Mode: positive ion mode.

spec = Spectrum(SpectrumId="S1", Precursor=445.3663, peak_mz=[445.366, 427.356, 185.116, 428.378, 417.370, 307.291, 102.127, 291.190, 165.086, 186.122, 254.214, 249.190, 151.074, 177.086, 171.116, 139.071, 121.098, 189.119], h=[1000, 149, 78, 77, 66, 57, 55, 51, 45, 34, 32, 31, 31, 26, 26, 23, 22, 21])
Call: Best ion formula, uncertain: C29H49O3+. RT = 11.1 min

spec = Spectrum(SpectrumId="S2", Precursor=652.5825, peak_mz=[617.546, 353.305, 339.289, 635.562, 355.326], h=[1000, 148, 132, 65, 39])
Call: Best ion formula, uncertain: C40H78NO5+. This scan alone may not settle the call. RT = 8.3 min

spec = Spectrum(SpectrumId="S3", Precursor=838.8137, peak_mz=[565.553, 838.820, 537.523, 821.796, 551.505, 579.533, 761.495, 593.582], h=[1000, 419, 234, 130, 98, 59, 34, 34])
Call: Best ion formula, uncertain: C53H106NO5+. RT = 11.1 min

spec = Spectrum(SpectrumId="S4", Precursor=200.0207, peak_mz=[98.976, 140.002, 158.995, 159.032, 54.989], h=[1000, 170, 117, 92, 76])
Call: Reads as calcium adduct ion (CaC6H10NO4+). (p = 0.80). RT = 11.3 min

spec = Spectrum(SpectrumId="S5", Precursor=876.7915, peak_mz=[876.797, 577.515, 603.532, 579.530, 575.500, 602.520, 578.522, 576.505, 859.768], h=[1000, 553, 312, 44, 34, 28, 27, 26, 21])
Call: Ion formula C55H104NO6+; adduct and structure open. The selected precursor is its M+2 isotope peak. RT = 11.9 min

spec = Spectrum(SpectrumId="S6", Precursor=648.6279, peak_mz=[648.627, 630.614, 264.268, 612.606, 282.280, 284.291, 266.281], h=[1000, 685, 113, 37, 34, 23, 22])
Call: Best ion formula, uncertain: C42H82NO3+. This scan alone may not settle the call. RT = 8.3 min

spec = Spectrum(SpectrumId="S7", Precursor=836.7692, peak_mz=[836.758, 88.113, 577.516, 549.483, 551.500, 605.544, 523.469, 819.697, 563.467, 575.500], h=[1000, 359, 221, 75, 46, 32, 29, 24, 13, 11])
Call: Best ion formula, uncertain: C52H102NO6+. This scan alone may not settle the call. RT = 9.8 min

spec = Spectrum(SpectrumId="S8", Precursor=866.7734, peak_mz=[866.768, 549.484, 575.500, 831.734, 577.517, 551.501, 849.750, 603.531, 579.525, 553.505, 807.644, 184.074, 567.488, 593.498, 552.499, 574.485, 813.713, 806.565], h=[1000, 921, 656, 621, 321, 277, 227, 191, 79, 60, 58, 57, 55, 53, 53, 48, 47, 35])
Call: Losses from the precursor: NH3 to 849.750, H2O + NH3 to 831.734. RT = 9.3 min

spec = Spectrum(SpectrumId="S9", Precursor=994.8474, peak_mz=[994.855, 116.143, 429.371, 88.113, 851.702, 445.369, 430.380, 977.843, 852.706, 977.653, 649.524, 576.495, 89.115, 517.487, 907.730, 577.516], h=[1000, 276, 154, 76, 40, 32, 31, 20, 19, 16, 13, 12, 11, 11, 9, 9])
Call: By mass alone: 116.143 C7H18N+, 88.113 C5H14N+. RT = 10.1 min

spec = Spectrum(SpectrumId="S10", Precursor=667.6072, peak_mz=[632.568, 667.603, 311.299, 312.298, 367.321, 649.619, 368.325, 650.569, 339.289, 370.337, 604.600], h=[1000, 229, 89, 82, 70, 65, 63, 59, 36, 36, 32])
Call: Reads as inorganic or metal-containing ion. (p = 0.80). RT = 8.5 min

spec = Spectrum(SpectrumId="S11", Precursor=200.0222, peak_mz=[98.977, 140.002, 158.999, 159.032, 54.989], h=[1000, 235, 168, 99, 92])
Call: Reads as calcium adduct ion (CaC6H10NO4+). (p = 0.80). RT = 8.5 min

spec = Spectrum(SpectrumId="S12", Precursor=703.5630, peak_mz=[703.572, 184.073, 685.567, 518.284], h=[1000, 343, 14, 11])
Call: Candidate ion formulas, none certain: C40H80O7P+, score 0.29. RT = 12.4 min

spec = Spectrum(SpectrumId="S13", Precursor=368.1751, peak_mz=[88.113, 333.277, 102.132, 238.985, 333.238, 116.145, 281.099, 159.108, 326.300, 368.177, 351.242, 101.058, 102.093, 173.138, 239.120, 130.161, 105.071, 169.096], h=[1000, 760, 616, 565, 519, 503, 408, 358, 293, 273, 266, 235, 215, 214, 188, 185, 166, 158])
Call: By mass alone: 105.071 C8H9+, 88.113 C5H14N+. RT = 10.9 min

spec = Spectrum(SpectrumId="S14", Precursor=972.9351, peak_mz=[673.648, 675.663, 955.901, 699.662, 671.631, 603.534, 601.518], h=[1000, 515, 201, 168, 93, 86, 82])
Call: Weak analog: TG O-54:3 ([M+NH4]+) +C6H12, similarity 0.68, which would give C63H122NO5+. RT = 11.7 min

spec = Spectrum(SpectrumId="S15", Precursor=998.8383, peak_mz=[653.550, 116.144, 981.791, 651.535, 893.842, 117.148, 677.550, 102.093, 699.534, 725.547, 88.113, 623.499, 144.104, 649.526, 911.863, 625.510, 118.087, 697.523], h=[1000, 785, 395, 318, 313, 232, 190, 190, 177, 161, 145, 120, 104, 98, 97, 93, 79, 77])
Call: By mass alone: 116.144 C7H18N+, 88.113 C5H14N+. RT = 10.2 min

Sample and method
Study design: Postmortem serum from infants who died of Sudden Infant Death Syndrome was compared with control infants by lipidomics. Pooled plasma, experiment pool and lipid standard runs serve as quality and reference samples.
This injection: method: positive mode; run type: pooled QC
Dataset: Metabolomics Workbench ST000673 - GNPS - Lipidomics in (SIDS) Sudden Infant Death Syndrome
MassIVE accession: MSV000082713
